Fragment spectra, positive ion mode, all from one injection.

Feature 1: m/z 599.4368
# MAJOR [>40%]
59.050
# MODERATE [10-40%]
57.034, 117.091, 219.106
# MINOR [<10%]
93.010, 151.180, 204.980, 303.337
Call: [M+H]+ of C30H62O11; probably PPG (10), CC(O)COC(C)COC(C)COC(C)COC(C)COC(C)COC(C)COC(C)COC(C)COC(C)CO or a near isomer. Class: Organooxygen compounds. Confidence 0.82. tR 236 s.
Peaks: 117.091 = C6H13O2+; 59.050 = C3H7O+; 57.034 = C3H5O+
Candidates for C30H62O11 [M+H]+, with the chance of each: PPG (10), CC(O)COC(C)COC(C)COC(C)COC(C)COC(C)COC(C)COC(C)COC(C)COC(C)CO, p=0.44; CC(O)COC(C)COC(C)COC(C)COC(C)COCC(C)OCC(C)OCC(C)OCC(C)OCC(C)O, p=0.11; none of these, p=0.45

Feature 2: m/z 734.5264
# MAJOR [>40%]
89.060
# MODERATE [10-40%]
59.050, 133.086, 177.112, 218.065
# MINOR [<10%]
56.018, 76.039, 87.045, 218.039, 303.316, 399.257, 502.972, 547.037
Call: Ion C35H76NO14+, likely [M+NH4]+ of C35H72O14; structure open. Confidence 0.72. tR 235 s.
Peaks: 177.112 = C8H17O4+; 133.086 = C6H13O3+; 89.060 = C4H9O2+; 87.045 = C4H7O2+; 59.050 = C3H7O+
Candidates for C35H72O14 [M+NH4]+, with the chance of each: CC(CO)OCC(C)OCC(C)OCC(C)OCC(C)OCC(C)OCC(C)OCC(C)OCC(C)OCCOCCOCCOCCO (in silico), p=0.14; CCCCCCCCCOCCOCCOCCOCCOCCOCCOCCOCCOCCOCCOCCOCCOCCO, p=0.05; none of these, p=0.81

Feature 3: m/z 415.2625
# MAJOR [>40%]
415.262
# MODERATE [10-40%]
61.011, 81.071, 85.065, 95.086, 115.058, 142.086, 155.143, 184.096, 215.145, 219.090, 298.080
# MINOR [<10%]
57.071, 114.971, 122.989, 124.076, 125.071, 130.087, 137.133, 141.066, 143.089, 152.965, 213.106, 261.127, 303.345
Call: Low-mass fragments fit 142.086 C7H12NO2+, 141.066 C6H9N2O2+, 137.133 C10H17+, 130.087 C6H12NO2+, 125.071 C6H9N2O+, 124.076 C7H10NO+, 95.086 C7H11+, 85.065 C5H9O+, 81.071 C6H9+. Formula: undetermined. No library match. tR 237 s.

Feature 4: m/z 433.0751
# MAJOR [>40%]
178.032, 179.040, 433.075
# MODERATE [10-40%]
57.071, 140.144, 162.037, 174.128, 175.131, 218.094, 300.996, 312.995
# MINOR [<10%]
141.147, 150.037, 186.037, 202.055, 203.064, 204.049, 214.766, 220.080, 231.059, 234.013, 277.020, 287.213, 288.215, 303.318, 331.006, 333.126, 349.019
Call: Tentative composition C18H23Cl2N2O4S+. Confidence 0.58. tR 235 s.
Peaks: 433.075 = C18H23Cl2N2O4S+ (precursor); 349.019 = C13H15Cl2N2O3S+ (C5H8O lost); 312.995 = C10H13Cl2NO4S+•; 277.020 = C15H11Cl2O+ (C3H12N2O3S lost); 234.013 = C6H14Cl2NO2S+ (C12H9NO2 lost); 231.059 = C12H11N2OS+; 220.080 = C12H14NOS+; 218.094 = C10H17ClNO2+; 204.049 = C11H10NOS+; 186.037 = C11H8NS+; 178.032 = C9H8NOS+; 174.128 = C12H16N+; 162.037 = C9H8NS+; 150.037 = C8H8NS+; 140.144 = C9H18N+; 57.071 = C4H9+

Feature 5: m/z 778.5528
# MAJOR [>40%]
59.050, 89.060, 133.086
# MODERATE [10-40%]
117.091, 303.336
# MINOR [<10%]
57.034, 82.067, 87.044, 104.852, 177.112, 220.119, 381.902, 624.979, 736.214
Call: Low-mass fragments fit 133.086 C6H13O3+, 117.091 C6H13O2+, 89.060 C4H9O2+, 87.044 C4H7O2+. Formula: undetermined. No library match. tR 233 s.

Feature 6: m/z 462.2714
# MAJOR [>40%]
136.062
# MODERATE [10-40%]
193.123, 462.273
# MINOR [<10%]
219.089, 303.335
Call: Low-mass fragments fit 136.062 C5H6N5+. Candidate ion formulas, none certain: C23H36N5O5+ (77% of fragment height). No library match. tR 232 s.

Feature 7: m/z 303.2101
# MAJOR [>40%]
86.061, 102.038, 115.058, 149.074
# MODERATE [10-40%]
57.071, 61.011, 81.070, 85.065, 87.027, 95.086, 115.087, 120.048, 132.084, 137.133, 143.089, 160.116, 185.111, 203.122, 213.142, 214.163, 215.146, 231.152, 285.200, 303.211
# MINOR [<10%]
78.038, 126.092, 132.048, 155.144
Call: Mass differences fit H2O to 285.200. Low-mass fragments fit 155.144 C10H19O+, 137.133 C10H17+, 126.092 C7H12NO+, 115.087 C5H11N2O+, 95.086 C7H11+, 86.061 C4H8NO+, 85.065 C5H9O+, 81.070 C6H9+. Candidate ion formulas, none certain: C15H31N2O2S+ (88% of fragment height). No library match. tR 236 s.

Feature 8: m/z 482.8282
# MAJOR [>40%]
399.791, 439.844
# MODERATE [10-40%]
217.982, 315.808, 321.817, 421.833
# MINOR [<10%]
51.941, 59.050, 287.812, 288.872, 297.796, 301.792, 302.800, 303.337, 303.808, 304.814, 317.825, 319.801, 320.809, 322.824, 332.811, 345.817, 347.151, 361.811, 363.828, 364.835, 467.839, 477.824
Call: Reads as inorganic or metal-containing ion. Confidence 0.80. tR 230 s.

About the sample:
Species named by the depositors: Staphylococcus
Acquired on: Q Exactive HF
Preparation in this study: Butanol extraction of culture supernatant; LC-MS/MS on Q Exactive HF.
Study: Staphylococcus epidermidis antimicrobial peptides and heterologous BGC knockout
